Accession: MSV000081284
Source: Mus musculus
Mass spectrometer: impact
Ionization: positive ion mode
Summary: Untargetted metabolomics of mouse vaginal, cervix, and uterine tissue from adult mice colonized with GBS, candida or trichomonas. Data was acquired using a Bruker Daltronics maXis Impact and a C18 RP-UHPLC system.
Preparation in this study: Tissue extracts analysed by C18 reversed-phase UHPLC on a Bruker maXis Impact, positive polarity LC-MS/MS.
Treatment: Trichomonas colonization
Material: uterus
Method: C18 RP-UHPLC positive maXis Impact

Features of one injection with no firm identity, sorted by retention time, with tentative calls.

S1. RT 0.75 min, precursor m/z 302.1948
m/z:81.0718 intensity:13.7, m/z:84.0822 intensity:6.3, m/z:95.0874 intensity:6.6, m/z:102.0915 intensity:100.0 annotation:C5H12NO+, m/z:103.0952 intensity:4.2, m/z:123.1169 intensity:38.4 annotation:C9H15+ (loss of C6H13NO5), m/z:124.1228 intensity:4.4, m/z:128.1065 intensity:8.1 annotation:C7H14NO+ (loss of C8H14O4), m/z:263.9039 intensity:3.4, m/z:302.1949 intensity:25.1 annotation:C15H28NO5+ (precursor)
Annotation: Tentatively CC1(C)CC(OC(=O)CCC(=O)O)CC(C)(C)N1CCO (C15H27NO5, [M+H]+). (p = 0.66).
Chance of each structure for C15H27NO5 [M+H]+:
  CC1(C)CC(OC(=O)CCC(=O)O)CC(C)(C)N1CCO (0.66)
  CC1(C)CC(O)CC(C)(C)N1CCOC(=O)CCC(=O)O (0.05)
  CCON1C(C)(C)CC(OC(=O)CCC(=O)O)CC1(C)C (0.04)
  CC(O)N1C(C)(C)CC(OC(=O)CCC(=O)O)CC1(C)C (0.03)
  none of these (0.22)

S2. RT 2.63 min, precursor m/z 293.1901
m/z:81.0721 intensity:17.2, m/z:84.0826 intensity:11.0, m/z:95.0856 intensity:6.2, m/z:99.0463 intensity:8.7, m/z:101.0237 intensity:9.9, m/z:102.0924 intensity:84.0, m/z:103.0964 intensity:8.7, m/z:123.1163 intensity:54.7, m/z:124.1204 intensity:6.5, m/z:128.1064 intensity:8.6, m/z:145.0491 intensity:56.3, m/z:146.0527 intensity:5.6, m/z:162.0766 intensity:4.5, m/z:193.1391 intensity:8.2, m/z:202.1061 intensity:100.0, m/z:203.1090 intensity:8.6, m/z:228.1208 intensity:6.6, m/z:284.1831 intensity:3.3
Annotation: Small ions: 123.1163 C9H15+, 102.0924 C5H12NO+, 95.0856 C7H11+. Formula: undetermined. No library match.

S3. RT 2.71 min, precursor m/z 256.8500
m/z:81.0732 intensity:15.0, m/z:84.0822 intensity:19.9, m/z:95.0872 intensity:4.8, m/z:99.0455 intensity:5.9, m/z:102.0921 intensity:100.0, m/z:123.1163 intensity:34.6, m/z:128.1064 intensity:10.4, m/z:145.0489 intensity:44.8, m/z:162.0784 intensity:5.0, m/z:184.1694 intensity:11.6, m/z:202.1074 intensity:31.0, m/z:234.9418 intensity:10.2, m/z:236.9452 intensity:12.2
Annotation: Formula: undetermined. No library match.

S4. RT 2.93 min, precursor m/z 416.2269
m/z:81.0721 intensity:8.5, m/z:84.0824 intensity:3.1, m/z:99.0445 intensity:4.6 annotation:C5H7O2+, m/z:102.0916 intensity:8.7 annotation:C5H12NO+, m/z:115.0385 intensity:8.5 annotation:C5H7O3+, m/z:123.1162 intensity:28.7 annotation:C9H15+, m/z:124.1197 intensity:3.5, m/z:145.0488 intensity:23.4 annotation:C6H9O4+, m/z:159.0645 intensity:20.3 annotation:C7H11O4+, m/z:162.0739 intensity:4.1, m/z:176.0914 intensity:4.6 annotation:C7H14NO4+, m/z:202.1060 intensity:100.0, m/z:203.1104 intensity:10.8, m/z:216.1219 intensity:63.3 annotation:C10H18NO4+, m/z:217.1250 intensity:9.0, m/z:228.1212 intensity:5.9, m/z:242.1384 intensity:4.1 annotation:C12H20NO4+ (loss of C8H14O4), m/z:416.2277 intensity:19.9 annotation:C20H34NO8+ (precursor)
Annotation: C20H34NO8+; most likely C20H33NO8 as [M+H]+. No structure assigned. (p = 0.95)

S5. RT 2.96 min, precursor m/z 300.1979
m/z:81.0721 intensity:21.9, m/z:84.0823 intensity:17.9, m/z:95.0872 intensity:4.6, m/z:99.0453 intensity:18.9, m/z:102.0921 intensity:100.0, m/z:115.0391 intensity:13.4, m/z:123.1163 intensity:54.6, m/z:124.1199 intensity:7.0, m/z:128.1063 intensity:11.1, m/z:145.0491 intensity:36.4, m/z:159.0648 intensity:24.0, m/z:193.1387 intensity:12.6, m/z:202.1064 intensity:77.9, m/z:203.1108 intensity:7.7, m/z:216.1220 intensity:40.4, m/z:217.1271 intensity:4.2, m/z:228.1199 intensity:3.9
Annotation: Probably not a sample metabolite as such: magnesium adduct ion, MgC12H31NO4Na+. (p = 0.56)

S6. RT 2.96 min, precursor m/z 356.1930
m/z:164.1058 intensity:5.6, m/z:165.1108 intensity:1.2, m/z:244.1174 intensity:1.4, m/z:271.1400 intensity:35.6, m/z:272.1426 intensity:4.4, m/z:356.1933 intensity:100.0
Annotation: Composition C18H27N3NaO3+; not identified further. This ion alone may not settle the call.

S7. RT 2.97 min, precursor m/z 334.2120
m/z:86.0603 intensity:3.8, m/z:96.0817 intensity:3.7, m/z:98.0613 intensity:10.7 annotation:C5H8NO+, m/z:102.0917 intensity:5.2 annotation:C5H12NO+, m/z:123.1164 intensity:4.1 annotation:C9H15+, m/z:124.0761 intensity:67.8 annotation:C7H10NO+, m/z:125.0802 intensity:5.0, m/z:164.1061 intensity:100.0 annotation:C10H14NO+ (loss of C8H14N2O2), m/z:165.1085 intensity:12.0, m/z:166.1150 intensity:4.4, m/z:202.1088 intensity:4.1, m/z:209.1280 intensity:7.8 annotation:C11H17N2O2+ (loss of C7H11NO), m/z:249.1589 intensity:8.8 annotation:C14H21N2O2+ (loss of C4H7NO), m/z:334.2084 intensity:4.9
Annotation: C18H28N3O3+; most likely C18H27N3O3 as [M+H]+. No structure assigned. (p = 0.90).
Chance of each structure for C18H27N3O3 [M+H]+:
  O=C1CCCN1C=CCC(CCN1CCCC1=O)N1CCCC1=O (in silico) (0.07)
  O=C1CCCN1C1CC(N2CCCC2=O)CC(N2CCCC2=O)C1 (in silico) (0.03)
  none of these (0.90)

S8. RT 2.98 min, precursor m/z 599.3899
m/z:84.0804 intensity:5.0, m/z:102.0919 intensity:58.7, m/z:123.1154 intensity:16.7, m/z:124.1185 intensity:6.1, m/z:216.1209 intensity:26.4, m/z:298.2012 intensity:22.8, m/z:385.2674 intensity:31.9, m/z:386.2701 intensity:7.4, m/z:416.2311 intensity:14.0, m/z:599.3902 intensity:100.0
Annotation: Small ions: 102.0919 C5H12NO+, 84.0804 C5H10N+. Formula: undetermined. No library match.

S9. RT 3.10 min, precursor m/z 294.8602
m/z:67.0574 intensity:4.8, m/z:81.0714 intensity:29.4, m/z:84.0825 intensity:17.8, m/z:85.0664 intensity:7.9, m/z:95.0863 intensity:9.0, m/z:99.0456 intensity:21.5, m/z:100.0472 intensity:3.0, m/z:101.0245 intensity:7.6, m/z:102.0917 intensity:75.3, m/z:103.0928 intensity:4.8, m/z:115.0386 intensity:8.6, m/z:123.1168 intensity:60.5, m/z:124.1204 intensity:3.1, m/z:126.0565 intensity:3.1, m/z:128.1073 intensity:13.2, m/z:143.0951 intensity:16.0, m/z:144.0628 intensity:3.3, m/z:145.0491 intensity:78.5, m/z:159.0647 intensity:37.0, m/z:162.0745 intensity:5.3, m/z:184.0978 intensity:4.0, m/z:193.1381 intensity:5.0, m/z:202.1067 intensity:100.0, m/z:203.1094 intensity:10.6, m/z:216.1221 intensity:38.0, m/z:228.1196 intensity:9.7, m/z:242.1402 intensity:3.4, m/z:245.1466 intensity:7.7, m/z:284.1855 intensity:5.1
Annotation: Formula: undetermined. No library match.

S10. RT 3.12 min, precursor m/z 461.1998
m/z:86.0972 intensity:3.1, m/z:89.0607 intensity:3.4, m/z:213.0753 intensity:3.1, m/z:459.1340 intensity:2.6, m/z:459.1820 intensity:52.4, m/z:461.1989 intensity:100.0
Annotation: Small ions: 89.0607 C4H9O2+, 86.0972 C5H12N+. Formula: undetermined. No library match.

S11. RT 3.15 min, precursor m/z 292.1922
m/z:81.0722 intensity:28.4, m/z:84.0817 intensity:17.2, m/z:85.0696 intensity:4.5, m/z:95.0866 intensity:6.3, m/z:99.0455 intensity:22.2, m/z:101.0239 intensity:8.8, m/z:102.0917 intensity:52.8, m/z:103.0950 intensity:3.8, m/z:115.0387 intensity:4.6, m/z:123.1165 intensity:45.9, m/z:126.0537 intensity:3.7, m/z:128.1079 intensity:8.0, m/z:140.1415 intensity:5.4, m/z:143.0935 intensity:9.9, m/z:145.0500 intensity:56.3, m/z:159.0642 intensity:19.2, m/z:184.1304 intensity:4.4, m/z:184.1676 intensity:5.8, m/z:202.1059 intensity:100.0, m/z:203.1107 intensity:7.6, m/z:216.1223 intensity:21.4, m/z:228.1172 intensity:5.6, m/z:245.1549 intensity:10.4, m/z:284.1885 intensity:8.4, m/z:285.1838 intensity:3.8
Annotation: Small ions: 128.1079 C7H14NO+, 123.1165 C9H15+, 101.0239 C4H5O3+, 95.0866 C7H11+, 84.0817 C5H10N+. Formula: undetermined. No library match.

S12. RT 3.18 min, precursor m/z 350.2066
m/z:81.0721 intensity:7.8, m/z:84.0838 intensity:9.1, m/z:99.0451 intensity:10.6 annotation:C5H7O2+, m/z:101.0233 intensity:4.1 annotation:C4H5O3+, m/z:102.0915 intensity:14.7 annotation:C5H12NO+, m/z:115.0388 intensity:5.5 annotation:C5H7O3+, m/z:123.1166 intensity:19.9 annotation:C9H15+, m/z:143.0952 intensity:10.0, m/z:145.0491 intensity:50.1 annotation:C6H9O4+, m/z:146.0518 intensity:4.1, m/z:159.0652 intensity:16.5 annotation:C7H11O4+ (loss of C11H17N3), m/z:162.0746 intensity:4.3, m/z:202.1059 intensity:100.0, m/z:203.1105 intensity:8.2, m/z:216.1224 intensity:30.1 annotation:C10H18NO4+ (loss of C8H10N2), m/z:228.1232 intensity:4.9 annotation:C11H18NO4+ (loss of C7H10N2), m/z:243.1451 intensity:4.7, m/z:324.2142 intensity:6.2
Annotation: C18H28N3O4+; most likely C18H27N3O4 as [M+H]+. No structure assigned. A better scan would help confirm this. (p = 0.75).
Chance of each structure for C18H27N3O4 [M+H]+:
  Leu-Ala-Phe, CC(C)CC(N)C(=O)NC(C)C(=O)NC(Cc1ccccc1)C(=O)O (0.06)
  Phe-Ala-Ile, CCC(C)C(NC(=O)C(C)NC(=O)C(N)Cc1ccccc1)C(=O)O (0.06)
  Phe-Ile-Ala, CCC(C)C(NC(=O)C(N)Cc1ccccc1)C(=O)NC(C)C(=O)O (0.04)
  Ala-Phe-Leu, CC(C)CC(NC(=O)C(Cc1ccccc1)NC(=O)C(C)N)C(=O)O (0.04)
  Phe-Leu-Ala, CC(C)CC(NC(=O)C(N)Cc1ccccc1)C(=O)NC(C)C(=O)O (0.04)
  none of these (0.76)

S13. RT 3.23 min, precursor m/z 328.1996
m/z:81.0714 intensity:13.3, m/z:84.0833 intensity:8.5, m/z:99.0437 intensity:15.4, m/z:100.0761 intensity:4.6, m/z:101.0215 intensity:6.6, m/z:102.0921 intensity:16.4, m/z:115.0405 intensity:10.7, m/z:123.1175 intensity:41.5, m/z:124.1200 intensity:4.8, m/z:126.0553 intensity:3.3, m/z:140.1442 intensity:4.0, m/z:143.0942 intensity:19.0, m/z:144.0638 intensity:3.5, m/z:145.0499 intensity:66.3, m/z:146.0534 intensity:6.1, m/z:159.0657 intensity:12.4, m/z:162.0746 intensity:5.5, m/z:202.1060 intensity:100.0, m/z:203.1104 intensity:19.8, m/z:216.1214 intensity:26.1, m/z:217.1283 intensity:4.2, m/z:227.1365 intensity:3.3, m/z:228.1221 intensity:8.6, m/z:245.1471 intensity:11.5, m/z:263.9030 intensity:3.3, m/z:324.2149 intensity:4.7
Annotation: Small ions: 123.1175 C9H15+, 102.0921 C5H12NO+. Formula: undetermined. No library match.

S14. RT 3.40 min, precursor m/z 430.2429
m/z:81.0720 intensity:3.5, m/z:84.0819 intensity:3.1, m/z:99.0456 intensity:6.4, m/z:102.0926 intensity:6.9 annotation:C5H12NO+, m/z:115.0391 intensity:10.8 annotation:C5H7O3+ (piece *C(=O)CCC(=O)OC), m/z:123.1170 intensity:22.2 annotation:C9H15+, m/z:159.0647 intensity:39.7 annotation:C7H11O4+ (piece *CCOC(=O)CCC(=O)OC), m/z:160.0683 intensity:3.2, m/z:176.0909 intensity:3.7, m/z:216.1219 intensity:100.0 annotation:C10H18NO4+, m/z:217.1258 intensity:12.6, m/z:242.1376 intensity:6.6 annotation:C12H20NO4+ (loss of C9H16O4), m/z:430.2449 intensity:9.8 annotation:C21H36NO8+ (precursor)
Annotation: Likely COC(=O)CCC(=O)OCCN1C(C)(C)CC(OC(=O)CCC(=O)OC)CC1(C)C (C21H35NO8, [M+H]+). (p = 0.78).
Chance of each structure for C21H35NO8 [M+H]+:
  COC(=O)CCC(=O)OCCN1C(C)(C)CC(OC(=O)CCC(=O)OC)CC1(C)C (0.78)
  none of these (0.22)

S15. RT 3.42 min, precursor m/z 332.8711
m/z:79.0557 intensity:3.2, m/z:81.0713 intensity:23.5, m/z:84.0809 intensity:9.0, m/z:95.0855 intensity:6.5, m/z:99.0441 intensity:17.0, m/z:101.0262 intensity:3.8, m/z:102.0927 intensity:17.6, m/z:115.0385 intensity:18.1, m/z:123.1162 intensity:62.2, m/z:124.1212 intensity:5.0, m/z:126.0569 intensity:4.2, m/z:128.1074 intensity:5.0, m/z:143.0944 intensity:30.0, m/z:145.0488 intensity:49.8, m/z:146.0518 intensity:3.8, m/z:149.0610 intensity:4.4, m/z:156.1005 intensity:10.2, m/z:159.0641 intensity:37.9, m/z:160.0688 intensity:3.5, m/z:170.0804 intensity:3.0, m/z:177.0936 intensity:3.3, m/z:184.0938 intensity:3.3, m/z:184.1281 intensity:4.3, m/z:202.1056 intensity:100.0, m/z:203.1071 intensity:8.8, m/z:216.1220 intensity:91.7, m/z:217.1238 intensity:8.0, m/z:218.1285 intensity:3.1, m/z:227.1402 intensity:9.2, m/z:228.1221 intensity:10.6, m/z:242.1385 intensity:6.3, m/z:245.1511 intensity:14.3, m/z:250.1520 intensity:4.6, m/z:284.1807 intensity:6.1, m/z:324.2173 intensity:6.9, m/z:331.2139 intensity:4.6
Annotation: Small ions: 115.0385 C5H7O3+, 95.0855 C7H11+, 84.0809 C5H10N+. Formula: undetermined. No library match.
